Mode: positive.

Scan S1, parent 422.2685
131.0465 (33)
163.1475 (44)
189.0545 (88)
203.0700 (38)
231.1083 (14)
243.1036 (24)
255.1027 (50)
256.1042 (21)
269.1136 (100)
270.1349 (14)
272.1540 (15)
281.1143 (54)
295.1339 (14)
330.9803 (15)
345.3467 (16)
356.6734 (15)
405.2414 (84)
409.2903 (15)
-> Candidate ion formulas, none certain: C19H40N3O5S+ (score 0.19, explains 68%). Neutral losses: NH3 to 405.2414. By mass alone: 163.1475 C12H19+. tR 9.9 min.

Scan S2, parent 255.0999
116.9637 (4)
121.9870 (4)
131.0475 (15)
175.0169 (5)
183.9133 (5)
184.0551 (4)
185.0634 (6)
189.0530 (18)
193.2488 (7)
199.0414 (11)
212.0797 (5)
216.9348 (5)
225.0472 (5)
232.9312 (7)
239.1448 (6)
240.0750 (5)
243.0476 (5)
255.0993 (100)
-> Ion formula C16H15O3+; adduct and structure open. A better scan would help confirm this. tR 10.0 min.

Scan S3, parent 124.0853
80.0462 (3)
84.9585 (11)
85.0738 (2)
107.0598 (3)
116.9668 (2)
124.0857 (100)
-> Reads as inorganic or metal-containing ion. A better scan would help confirm this. Estimated probability 0.65. tR 10.0 min.

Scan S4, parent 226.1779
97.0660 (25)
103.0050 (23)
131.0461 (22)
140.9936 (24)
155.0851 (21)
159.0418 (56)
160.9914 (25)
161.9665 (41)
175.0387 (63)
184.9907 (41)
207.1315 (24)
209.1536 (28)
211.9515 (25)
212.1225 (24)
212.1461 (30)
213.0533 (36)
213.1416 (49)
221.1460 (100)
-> Ion formula C13H24NO2+; adduct and structure open. A better scan would help confirm this. Much of the strong signal is not assigned to this ion. tR 10.1 min.

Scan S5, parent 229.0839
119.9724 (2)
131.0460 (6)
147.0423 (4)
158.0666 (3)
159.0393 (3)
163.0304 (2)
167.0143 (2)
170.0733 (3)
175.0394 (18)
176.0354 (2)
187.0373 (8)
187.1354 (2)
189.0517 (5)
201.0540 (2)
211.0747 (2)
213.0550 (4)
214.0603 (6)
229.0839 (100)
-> Ion formula C14H13O3+; adduct and structure open. A better scan would help confirm this. tR 10.1 min.

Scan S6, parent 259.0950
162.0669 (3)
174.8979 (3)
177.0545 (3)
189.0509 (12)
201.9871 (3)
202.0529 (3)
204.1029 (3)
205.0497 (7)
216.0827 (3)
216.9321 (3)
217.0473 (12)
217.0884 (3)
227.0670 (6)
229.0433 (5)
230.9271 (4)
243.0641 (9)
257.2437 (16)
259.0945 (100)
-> Ion formula C15H15O4+; adduct and structure open. A better scan would help confirm this. tR 10.1 min.

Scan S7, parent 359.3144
75.0398 (8)
85.0998 (18) = C6H13+
95.0862 (32) = C7H11+
96.0844 (8)
97.0986 (24)
99.0808 (9) = C6H11O+
109.0978 (15)
111.1124 (10)
123.1154 (11) = C9H15+
137.1237 (11)
254.8784 (9)
258.9327 (9)
267.2655 (100) = C18H35O+ loss of C3H8O3
284.8488 (9)
285.2798 (12)
341.3040 (97) = C21H41O3+ loss of H2O
342.3035 (12)
359.3177 (30)
-> Ion C21H43O4+, likely [M+H]+ of C21H42O4; structure open. A better scan would help confirm this. Estimated probability 0.75. tR 10.4 min.

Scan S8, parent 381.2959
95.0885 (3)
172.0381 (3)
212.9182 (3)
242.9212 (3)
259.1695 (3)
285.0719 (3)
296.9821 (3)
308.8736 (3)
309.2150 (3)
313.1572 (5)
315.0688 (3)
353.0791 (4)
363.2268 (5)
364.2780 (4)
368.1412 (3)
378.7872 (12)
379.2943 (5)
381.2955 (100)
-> Ion formula C21H42NaO4+; adduct and structure open. Another ion of the same compound would help confirm this. tR 10.4 min.

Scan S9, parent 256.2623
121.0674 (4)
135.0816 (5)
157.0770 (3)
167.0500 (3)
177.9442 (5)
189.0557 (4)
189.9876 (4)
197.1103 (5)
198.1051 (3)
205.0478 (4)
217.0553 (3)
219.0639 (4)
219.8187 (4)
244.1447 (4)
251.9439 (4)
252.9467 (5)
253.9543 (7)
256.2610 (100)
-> Ion formula C16H34NO+; adduct and structure open. A better scan would help confirm this. tR 10.6 min.

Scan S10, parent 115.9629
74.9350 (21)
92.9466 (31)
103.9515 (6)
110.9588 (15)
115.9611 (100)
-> Reads as inorganic or metal-containing ion. Estimated probability 0.80. tR 10.7 min.

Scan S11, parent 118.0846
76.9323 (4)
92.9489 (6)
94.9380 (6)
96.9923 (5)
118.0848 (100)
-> Ion formula probably C5H12NO2+. tR 10.7 min.

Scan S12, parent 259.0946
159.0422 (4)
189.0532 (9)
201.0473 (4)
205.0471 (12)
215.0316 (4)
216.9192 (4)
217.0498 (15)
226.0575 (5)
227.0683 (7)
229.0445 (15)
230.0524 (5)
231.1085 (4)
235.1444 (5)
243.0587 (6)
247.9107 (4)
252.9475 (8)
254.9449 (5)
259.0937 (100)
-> Ion formula probably C15H15O4+. tR 10.9 min.

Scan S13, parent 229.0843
131.0511 (2)
147.0452 (2)
159.0452 (6)
169.0627 (2) = C12H9O+ loss of C2H4O2
172.0502 (2)
175.0370 (16) = C10H7O3+ loss of C4H6
181.9566 (1)
184.8847 (2)
186.9765 (2)
187.0393 (8)
201.0530 (2) = C12H9O3+ loss of C2H4
204.9897 (2)
205.0501 (2)
213.0527 (3) = C13H9O3+ loss of CH4
214.0363 (1)
214.0618 (5)
222.9397 (1)
229.0841 (100) = C14H13O3+ precursor
-> Ion formula probably C14H13O3+. Estimated probability 0.68. tR 11.0 min.
Chance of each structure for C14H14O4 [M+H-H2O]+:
Marmesin, CC(C)(O)C1Cc2cc3ccc(=O)oc3cc2O1 (10%)
CC1(C)Oc2ccc3ccc(=O)oc3c2CC1O (3%)
none of these (87%)

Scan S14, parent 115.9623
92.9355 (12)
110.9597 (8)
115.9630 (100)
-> Reads as inorganic or metal-containing ion. A better scan would help confirm this. Estimated probability 0.78. tR 11.0 min.

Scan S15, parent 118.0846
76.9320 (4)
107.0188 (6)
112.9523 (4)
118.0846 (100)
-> Reads as inorganic or metal-containing ion. A better scan would help confirm this. Estimated probability 0.74. tR 11.2 min.

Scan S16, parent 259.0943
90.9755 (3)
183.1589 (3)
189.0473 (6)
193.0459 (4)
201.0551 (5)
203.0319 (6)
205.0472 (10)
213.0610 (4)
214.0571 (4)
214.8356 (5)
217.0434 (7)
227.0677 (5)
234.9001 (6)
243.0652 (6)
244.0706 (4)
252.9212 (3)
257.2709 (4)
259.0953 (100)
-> Ion formula C15H15O4+; adduct and structure open. A better scan would help confirm this. tR 11.4 min.

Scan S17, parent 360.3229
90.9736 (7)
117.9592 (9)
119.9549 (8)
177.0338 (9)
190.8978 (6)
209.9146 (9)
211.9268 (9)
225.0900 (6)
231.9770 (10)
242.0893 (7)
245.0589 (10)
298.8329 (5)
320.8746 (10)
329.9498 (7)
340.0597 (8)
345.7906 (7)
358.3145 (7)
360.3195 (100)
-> Ion formula C22H43NNaO+; adduct and structure open. Another ion of the same compound would help confirm this. tR 11.4 min.

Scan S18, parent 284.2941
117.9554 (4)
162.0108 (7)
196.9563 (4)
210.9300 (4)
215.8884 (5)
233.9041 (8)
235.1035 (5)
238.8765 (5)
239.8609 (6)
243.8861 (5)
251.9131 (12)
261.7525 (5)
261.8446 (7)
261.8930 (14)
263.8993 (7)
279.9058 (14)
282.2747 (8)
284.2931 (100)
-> Ion formula probably C18H38NO+. tR 11.4 min.

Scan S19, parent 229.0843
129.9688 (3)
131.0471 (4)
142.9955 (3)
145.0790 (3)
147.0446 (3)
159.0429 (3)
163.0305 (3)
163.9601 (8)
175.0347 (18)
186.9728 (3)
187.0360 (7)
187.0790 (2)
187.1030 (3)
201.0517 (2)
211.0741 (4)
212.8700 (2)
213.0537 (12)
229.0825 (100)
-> Ion formula C14H13O3+; adduct and structure open. A better scan would help confirm this. tR 11.6 min.

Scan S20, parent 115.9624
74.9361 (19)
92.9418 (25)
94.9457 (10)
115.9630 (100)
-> Reads as inorganic or metal-containing ion. A better scan would help confirm this. Estimated probability 0.78. tR 11.7 min.

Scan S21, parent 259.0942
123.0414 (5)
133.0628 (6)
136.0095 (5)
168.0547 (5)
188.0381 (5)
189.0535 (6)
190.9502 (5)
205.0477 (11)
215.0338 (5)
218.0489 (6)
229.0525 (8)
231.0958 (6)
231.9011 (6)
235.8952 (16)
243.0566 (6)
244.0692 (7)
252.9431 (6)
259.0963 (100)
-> Ion formula probably C15H15O4+. A better scan would help confirm this. tR 11.9 min.

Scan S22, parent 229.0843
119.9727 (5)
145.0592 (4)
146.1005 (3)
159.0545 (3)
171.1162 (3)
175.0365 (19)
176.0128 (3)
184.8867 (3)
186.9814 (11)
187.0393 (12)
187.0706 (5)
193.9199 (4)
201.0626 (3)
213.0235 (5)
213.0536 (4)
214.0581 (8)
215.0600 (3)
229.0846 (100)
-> Ion formula probably C14H13O3+. tR 12.2 min.

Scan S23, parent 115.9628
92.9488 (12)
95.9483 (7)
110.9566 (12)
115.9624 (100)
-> Reads as inorganic or metal-containing ion. Estimated probability 0.80. tR 12.3 min.

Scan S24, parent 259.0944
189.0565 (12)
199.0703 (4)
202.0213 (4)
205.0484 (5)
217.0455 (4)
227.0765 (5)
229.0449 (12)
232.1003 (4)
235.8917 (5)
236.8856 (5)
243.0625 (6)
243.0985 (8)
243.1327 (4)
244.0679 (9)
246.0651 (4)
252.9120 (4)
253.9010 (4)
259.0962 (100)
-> Ion formula C15H15O4+; adduct and structure open. A better scan would help confirm this. tR 12.5 min.

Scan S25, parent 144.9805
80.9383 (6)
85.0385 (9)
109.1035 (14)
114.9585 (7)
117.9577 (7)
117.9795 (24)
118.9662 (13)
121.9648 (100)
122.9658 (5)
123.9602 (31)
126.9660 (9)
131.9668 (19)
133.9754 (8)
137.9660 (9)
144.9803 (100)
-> Ion formula probably C2H7ClO3P+. A better scan would help confirm this. Much of the strong signal is not assigned to this ion. tR 12.7 min.

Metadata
Organism or sample type: Citrus sinensis
Mass spectrometer: maXis 4G
Preparation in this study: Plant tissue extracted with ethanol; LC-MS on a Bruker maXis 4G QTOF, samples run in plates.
Hlb disease rating: 3
Strain: Parson Brown
Health: Sick
Genotype: rootstock: Sour Orange
Material: Budwood
Dataset: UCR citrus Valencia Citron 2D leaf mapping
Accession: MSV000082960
